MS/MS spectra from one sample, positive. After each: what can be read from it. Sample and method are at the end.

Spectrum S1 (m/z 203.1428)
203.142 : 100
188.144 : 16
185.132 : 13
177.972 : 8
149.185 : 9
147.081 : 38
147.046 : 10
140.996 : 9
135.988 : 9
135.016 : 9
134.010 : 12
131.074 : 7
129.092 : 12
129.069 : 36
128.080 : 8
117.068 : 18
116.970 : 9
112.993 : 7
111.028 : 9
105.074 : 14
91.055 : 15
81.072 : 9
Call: C14H19O+; most likely C14H18O as [M+H]+. No structure assigned. Observed at 388 s.

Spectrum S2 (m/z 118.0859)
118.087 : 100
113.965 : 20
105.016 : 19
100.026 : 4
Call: Tentative composition C5H12NO2+. A better scan would help confirm this. Observed at 374 s.

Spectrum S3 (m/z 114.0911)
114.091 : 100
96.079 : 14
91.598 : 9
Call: Ion formula C6H12NO+; adduct and structure open. A better scan would help confirm this. Observed at 329 s.

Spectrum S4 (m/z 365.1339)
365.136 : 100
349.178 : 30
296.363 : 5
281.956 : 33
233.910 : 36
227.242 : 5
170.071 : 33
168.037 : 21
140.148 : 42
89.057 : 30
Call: Tentative composition C20H22NaO5+. Another ion of the same compound would help confirm this. Observed at 380 s.

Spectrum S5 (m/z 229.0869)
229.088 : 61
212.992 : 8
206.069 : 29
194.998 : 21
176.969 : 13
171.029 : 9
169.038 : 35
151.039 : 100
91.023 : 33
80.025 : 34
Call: Tentative composition C14H13O3+. (p = 0.58). Observed at 364 s.
Possible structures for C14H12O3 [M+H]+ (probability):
  oxybenzone, COc1ccc(C(=O)c2ccccc2)c(O)c1 15%
  none of these 85%
Peak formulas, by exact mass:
  151.039 C8H7O3+ (loss of C6H6)
  229.088 C14H13O3+ precursor

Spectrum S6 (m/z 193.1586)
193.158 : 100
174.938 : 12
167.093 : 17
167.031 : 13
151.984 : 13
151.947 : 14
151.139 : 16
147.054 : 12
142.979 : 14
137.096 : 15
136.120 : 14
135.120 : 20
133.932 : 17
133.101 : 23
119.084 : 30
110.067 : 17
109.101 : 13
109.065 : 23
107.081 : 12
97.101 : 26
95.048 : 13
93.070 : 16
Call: Ion formula C13H21O+; adduct and structure open. Observed at 360 s.

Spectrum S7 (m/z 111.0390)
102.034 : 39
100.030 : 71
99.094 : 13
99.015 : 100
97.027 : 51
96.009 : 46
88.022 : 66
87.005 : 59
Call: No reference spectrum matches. Formula: undetermined. Observed at 333 s.

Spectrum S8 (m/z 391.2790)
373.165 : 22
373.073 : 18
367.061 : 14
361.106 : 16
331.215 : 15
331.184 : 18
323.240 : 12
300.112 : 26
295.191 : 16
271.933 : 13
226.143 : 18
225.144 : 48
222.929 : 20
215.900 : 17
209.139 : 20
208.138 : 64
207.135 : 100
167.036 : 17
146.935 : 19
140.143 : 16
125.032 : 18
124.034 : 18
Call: Ion formula C22H40NaO4+; adduct and structure open. Another ion of the same compound would help confirm this. Much of the strong signal is not assigned to this ion. Observed at 343 s.

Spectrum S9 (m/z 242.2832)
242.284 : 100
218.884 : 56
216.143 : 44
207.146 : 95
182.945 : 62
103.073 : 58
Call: Tentative composition C16H36N+. A better scan would help confirm this. Much of the strong signal is not assigned to this ion. Observed at 374 s.

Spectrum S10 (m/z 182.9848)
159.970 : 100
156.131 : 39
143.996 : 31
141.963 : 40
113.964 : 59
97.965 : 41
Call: Likely inorganic or metal-containing ion. (p = 0.80). Observed at 380 s.

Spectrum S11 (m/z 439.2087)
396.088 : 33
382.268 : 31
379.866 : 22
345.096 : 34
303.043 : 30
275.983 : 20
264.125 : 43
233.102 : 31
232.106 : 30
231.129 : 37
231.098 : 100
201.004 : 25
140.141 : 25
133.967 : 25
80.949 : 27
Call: Ion formula C24H32NaO6+; adduct and structure open. Another ion of the same compound would help confirm this. Much of the strong signal is not assigned to this ion. Observed at 327 s.

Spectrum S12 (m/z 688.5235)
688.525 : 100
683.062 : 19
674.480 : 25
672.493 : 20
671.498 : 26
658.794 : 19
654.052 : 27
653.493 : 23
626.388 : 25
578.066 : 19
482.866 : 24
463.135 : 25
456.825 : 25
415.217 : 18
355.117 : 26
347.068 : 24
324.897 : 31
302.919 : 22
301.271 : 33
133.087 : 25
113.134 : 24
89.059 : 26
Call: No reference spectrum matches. Formula: undetermined. Losses from the precursor: NH3 to 671.498. Observed at 387 s.

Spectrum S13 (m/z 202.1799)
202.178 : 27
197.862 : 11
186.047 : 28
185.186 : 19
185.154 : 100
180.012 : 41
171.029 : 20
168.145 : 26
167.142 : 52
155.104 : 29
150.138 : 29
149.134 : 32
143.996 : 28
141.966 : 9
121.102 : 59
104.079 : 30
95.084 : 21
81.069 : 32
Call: Ion formula C11H24NO2+; adduct and structure open. Observed at 345 s.

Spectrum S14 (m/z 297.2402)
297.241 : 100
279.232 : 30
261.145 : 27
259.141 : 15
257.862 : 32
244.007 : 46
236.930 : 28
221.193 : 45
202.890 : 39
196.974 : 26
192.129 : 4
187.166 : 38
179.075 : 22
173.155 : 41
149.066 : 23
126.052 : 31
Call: Ion formula C16H34NaO3+; adduct and structure open. Another ion of the same compound would help confirm this. Much of the strong signal is not assigned to this ion. Observed at 351 s.

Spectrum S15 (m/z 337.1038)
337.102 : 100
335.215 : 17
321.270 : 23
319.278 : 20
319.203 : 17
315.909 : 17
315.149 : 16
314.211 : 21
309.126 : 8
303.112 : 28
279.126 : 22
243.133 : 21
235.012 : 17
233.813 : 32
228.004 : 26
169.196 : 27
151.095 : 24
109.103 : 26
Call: Ion formula C18H18NaO5+; adduct and structure open. Another ion of the same compound would help confirm this. Much of the strong signal is not assigned to this ion. Observed at 335 s.

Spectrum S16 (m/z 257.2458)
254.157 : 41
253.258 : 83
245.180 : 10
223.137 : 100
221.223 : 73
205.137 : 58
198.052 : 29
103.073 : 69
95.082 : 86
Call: Tentative composition C16H33O2+. A better scan would help confirm this. Observed at 378 s.

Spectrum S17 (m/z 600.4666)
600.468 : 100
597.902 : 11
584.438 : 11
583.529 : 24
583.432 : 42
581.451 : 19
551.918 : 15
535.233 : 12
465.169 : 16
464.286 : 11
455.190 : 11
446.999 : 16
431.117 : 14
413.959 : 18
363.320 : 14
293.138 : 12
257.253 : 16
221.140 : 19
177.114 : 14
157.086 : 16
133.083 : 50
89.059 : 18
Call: Ion formula C30H66NO10+; adduct and structure open. Observed at 391 s.

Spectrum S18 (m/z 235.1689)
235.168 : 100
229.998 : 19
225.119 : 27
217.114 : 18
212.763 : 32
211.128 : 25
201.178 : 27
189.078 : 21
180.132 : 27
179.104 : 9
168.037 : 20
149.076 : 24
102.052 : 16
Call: Tentative composition C15H23O2+. A better scan would help confirm this. Much of the strong signal is not assigned to this ion. Observed at 367 s.

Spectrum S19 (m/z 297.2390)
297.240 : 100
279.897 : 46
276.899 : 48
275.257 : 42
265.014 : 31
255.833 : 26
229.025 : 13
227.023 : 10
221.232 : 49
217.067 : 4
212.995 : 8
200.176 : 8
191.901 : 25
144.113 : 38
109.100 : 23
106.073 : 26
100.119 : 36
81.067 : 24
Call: Tentative composition C16H34NaO3+. Another ion of the same compound would help confirm this. Much of the strong signal is not assigned to this ion. Observed at 373 s.

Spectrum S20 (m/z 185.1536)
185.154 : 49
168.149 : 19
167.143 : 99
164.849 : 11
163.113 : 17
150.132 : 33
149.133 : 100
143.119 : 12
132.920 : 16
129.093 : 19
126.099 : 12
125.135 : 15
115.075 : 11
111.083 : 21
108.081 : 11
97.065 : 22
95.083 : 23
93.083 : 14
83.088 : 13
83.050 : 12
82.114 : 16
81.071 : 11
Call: Tentatively gamma-Undecalactone, CCCCCCCC1CCC(=O)O1 or a related isomer (C11H20O2, [M+H]+). Observed at 344 s.

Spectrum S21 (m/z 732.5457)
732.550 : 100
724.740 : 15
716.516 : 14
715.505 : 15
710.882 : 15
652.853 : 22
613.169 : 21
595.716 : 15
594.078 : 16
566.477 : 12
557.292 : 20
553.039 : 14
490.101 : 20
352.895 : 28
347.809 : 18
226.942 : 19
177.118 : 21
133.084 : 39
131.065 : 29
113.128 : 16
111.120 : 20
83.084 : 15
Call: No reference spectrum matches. Formula: undetermined. Observed at 388 s.

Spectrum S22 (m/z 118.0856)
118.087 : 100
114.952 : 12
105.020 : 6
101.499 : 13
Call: Tentative composition C5H12NO2+. A better scan would help confirm this. Observed at 332 s.

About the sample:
Source given for the study: Homo sapiens
Instrument: maXis
Study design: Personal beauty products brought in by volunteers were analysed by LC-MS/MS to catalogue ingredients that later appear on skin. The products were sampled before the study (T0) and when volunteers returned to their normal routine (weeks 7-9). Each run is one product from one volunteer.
Material: personal beauty product
Method: UPLC-Q-TOF maXis positive mode
Study: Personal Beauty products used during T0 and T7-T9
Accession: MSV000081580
